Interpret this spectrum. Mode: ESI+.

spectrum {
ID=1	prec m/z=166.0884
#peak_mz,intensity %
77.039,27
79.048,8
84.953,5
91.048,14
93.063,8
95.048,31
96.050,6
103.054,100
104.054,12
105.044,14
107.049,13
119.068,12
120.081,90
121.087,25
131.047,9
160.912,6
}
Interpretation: Best ion formula, uncertain: C9H12NO2+. This scan alone may not settle the call. Retention 40 s.
Assigned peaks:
  m/z 77.039 C6H5+
  m/z 95.048 C6H7O+
  m/z 103.054 C8H7+
  m/z 107.049 C7H7O+
  m/z 120.081 C8H10N+
Possible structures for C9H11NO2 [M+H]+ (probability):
  Phenylalanine, NC(Cc1ccccc1)C(=O)O (21%)
  other (79%)

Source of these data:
Species: Pseudomonas aeruginosa
MS platform: microTOF LC
Study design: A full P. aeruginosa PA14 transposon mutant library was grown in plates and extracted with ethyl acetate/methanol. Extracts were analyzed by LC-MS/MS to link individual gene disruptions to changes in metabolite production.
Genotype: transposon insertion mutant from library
Extract: ethyl acetate/methanol
Strain: PA14
Dataset: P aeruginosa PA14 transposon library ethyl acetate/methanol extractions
